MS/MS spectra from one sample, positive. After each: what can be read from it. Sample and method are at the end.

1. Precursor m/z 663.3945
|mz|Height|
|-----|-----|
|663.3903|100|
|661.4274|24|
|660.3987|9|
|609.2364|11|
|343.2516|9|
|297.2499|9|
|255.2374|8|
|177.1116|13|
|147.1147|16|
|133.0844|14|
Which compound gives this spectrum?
Ion formula probably C33H59O13+. A better scan would help confirm this. RT = 6.0 min

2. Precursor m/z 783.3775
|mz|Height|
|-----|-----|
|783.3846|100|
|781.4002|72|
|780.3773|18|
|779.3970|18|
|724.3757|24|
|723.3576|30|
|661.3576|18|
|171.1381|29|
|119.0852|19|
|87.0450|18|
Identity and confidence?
Precursor loses C2H4O2 to 723.3576. Fragments with one fitting formula: 171.1381 C10H19O2+, 119.0852 C9H11+. Formula: undetermined. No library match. RT = 6.0 min

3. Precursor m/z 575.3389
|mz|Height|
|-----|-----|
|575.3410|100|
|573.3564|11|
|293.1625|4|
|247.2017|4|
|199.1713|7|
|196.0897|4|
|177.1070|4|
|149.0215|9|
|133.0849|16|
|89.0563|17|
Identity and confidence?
Ion formula probably C29H51O11+. A better scan would help confirm this. RT = 6.0 min

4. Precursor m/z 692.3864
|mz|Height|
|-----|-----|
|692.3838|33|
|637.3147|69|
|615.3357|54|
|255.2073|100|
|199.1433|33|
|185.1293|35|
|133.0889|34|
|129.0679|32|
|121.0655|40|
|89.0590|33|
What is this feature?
Ion formula probably C33H58NO14+. A better scan would help confirm this. RT = 6.1 min.
Peaks:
- 89.0590: C4H9O2+
- 129.0679: C10H9+
- 185.1293: C14H17+
- 255.2073: C19H27+
- 615.3357: C31H51O12+ loss of C2H7NO2
- 692.3838: C33H58NO14+ (precursor)

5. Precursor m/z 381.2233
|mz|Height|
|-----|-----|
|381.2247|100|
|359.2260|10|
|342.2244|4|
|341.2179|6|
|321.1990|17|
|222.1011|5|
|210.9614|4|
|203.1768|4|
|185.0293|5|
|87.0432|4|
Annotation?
Ion formula probably C19H34NaO6+. A better scan would help confirm this. RT = 6.1 min

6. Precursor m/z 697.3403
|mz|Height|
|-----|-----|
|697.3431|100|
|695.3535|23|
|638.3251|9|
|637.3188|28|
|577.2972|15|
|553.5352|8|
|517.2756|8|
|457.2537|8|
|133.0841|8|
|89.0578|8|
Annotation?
Precursor loses C2H4O2 to 637.3188, C6H12O6 to 517.2756. Fragments with one fitting formula: 89.0578 C4H9O2+. Commonly read as 89.0578 (polyethylene glycol unit), though other structures fit. Formula: undetermined. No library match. RT = 6.1 min

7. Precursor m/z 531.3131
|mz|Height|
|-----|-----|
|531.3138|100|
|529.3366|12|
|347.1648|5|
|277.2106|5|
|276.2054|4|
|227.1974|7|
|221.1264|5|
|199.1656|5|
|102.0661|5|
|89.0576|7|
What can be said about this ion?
Fragments with one fitting formula: 89.0576 C4H9O2+. Commonly read as 89.0576 (polyethylene glycol unit), though other structures fit. Formula: undetermined. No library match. RT = 6.1 min

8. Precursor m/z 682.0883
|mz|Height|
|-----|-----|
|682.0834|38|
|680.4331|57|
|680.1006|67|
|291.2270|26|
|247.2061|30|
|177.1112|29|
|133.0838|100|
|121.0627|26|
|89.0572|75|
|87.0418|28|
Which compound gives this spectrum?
Fragments with one fitting formula: 89.0572 C4H9O2+, 87.0418 C4H7O2+. Commonly read as 89.0572 (polyethylene glycol unit), though other structures fit. Formula: undetermined. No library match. RT = 6.1 min

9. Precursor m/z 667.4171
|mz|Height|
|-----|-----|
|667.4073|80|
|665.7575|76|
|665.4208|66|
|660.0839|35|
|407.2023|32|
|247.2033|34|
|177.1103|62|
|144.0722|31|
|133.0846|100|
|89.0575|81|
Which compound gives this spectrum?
Fragments with one fitting formula: 89.0575 C4H9O2+. Commonly read as 89.0575 (polyethylene glycol unit), though other structures fit. Formula: undetermined. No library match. RT = 6.1 min

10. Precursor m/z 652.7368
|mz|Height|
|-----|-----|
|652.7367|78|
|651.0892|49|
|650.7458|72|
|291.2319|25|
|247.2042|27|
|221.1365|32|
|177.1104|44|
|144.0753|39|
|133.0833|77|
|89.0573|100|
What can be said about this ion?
Fragments with one fitting formula: 89.0573 C4H9O2+. Commonly read as 89.0573 (polyethylene glycol unit), though other structures fit. Formula: undetermined. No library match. RT = 6.1 min

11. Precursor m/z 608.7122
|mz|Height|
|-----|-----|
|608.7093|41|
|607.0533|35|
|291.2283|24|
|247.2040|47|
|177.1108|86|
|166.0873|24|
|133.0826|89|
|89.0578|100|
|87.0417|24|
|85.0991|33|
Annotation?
Fragments with one fitting formula: 89.0578 C4H9O2+, 87.0417 C4H7O2+, 85.0991 C6H13+. Commonly read as 89.0578 (polyethylene glycol unit), though other structures fit. Formula: undetermined. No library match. RT = 6.1 min

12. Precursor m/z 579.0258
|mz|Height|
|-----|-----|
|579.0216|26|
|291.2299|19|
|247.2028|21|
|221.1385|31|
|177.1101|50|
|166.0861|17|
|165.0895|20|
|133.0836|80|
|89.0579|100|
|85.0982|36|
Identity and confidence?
Fragments with one fitting formula: 89.0579 C4H9O2+. Commonly read as 89.0579 (polyethylene glycol unit), though other structures fit. Formula: undetermined. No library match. RT = 6.1 min

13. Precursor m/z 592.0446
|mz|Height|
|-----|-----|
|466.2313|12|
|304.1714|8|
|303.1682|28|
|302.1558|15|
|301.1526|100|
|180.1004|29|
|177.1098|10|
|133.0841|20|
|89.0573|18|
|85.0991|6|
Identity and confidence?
Fragments with one fitting formula: 89.0573 C4H9O2+, 85.0991 C6H13+. Commonly read as 89.0573 (polyethylene glycol unit), though other structures fit. Formula: undetermined. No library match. RT = 6.1 min

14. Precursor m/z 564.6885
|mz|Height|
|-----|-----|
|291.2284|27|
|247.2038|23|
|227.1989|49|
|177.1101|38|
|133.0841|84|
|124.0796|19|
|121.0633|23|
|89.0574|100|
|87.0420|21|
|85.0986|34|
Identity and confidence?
Fragments with one fitting formula: 89.0574 C4H9O2+, 87.0420 C4H7O2+. Commonly read as 89.0574 (polyethylene glycol unit), though other structures fit. Formula: undetermined. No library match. RT = 6.1 min

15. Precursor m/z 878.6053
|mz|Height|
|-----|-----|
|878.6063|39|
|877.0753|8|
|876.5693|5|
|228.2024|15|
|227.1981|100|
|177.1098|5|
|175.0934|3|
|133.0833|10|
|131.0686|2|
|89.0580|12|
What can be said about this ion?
[M+NH4]+ of C42H84O17; probably CCCCCCCCCCCC(=O)OCCOCCOCCOCCOCCOCCOCCOCCOCCOCCOCCOCCOCCOCCOCCO or a near isomer. Likely class: Fatty Acyls. RT = 6.2 min.
Possible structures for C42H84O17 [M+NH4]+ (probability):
- 75% CCCCCCCCCCCC(=O)OCCOCCOCCOCCOCCOCCOCCOCCOCCOCCOCCOCCOCCOCCOCCO
- 25% not listed
Peaks:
- 89.0580: C4H9O2+
- 133.0833: C6H13O3+
- 177.1098: C8H17O4+
- 227.1981: C14H27O2+
- 878.6063: C42H88NO17+ (precursor)

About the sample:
Organism or sample type: Homo sapiens
Instrument: maXis
Preparation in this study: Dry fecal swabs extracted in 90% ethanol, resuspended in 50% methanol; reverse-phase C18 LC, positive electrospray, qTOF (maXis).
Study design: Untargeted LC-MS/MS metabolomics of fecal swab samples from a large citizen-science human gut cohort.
Clinical group: unhealthy (not otherwise specified)
Extract: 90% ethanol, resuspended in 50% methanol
Material: feces
Project: AmericanGut3K dataset
